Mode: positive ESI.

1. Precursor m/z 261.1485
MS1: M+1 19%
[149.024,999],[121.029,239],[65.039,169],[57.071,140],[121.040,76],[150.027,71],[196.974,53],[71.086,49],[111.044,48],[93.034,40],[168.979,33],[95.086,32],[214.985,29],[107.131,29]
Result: Fragment formulas: 149.024 C8H5O3+, 121.029 C7H5O2+, 65.039 C5H5+, 57.071 C4H9+. [M+H-H2O]+ of C16H22O4; best candidate, uncertain: MEHP, CCCCC(CC)COC(=O)c1ccccc1C(=O)O. Likely class: Benzene and substituted derivatives. Retention time: 811 s. CE 55.
Ranked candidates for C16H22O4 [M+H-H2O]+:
MEHP, CCCCC(CC)COC(=O)c1ccccc1C(=O)O: 0.63
Octyl hydrogen phthalate, CCCCCCCCOC(=O)c1ccccc1C(=O)O: 0.09
not listed: 0.28

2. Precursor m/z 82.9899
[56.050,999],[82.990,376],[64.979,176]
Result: Not annotated. The spectrum may be mixed. Retention time: 814 s. CE 55.

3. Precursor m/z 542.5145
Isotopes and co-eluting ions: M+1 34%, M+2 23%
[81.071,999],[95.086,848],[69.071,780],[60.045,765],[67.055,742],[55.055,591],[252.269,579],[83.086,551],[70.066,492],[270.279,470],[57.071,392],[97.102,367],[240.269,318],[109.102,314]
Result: Peaks explained: 95.086 C7H11+, 81.071 C6H9+, 69.071 C5H9+. C33H68NO4+; most likely C33H67NO4 as [M+H]+. No structure assigned. Retention time: 824 s. CE 55.

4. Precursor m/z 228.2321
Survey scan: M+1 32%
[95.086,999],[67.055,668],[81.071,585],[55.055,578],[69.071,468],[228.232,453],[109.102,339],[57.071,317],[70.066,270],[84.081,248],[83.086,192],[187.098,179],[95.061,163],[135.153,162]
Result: C14H30NO+; most likely C14H29NO as [M+H]+. No structure assigned. Retention time: 835 s. CE 55.

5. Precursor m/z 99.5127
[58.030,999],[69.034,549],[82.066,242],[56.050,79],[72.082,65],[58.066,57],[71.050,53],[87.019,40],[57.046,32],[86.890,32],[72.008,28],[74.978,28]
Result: Unassigned. The spectrum may be mixed. Retention time: 810 s. CE 55.

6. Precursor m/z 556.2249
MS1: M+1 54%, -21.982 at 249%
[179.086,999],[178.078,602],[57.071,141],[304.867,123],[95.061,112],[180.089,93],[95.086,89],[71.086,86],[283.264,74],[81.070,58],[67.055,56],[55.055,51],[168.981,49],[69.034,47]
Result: By mass alone: 95.086 C7H11+, 95.061 C5H7N2+, 71.086 C5H11+. Retention time: 827 s. CE 55.

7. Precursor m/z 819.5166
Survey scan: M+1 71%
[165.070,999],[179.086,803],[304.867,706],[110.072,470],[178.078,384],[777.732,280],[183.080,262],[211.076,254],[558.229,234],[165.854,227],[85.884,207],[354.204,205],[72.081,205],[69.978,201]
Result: By mass alone: 110.072 C5H8N3+, 72.081 C4H10N+. Possible markers: 110.072 (histidine immonium). Retention time: 817 s. CE 55.

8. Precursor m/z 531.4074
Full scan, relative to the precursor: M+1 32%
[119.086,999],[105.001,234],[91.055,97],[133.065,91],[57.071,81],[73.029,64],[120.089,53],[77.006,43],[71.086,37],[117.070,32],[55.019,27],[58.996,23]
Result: [M+H]+ of C30H58O5S; a weak lead is Didodecyl 3,3'-sulphinylbispropionate, CCCCCCCCCCCCOC(=O)CC[S+]([O-])CCC(=O)OCCCCCCCCCCCC or something close to it. Retention time: 810 s. CE 55.
Ranked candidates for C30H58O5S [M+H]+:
Didodecyl 3,3'-sulphinylbispropionate, CCCCCCCCCCCCOC(=O)CC[S+]([O-])CCC(=O)OCCCCCCCCCCCC: 0.54
not listed: 0.46

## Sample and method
Organism or sample type: Bacteroides fragilis
Mass spectrometer: Thermo Q-Exactive HF
Study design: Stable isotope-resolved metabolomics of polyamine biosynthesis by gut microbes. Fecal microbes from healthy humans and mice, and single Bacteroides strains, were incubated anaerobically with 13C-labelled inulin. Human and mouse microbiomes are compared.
This injection: time: 24 h; method: Fmoc-derivatization-LC-HRMS; material: microbial cells; strain: ATCC 25285; treatment: 13C-labelled inulin tracer
Study: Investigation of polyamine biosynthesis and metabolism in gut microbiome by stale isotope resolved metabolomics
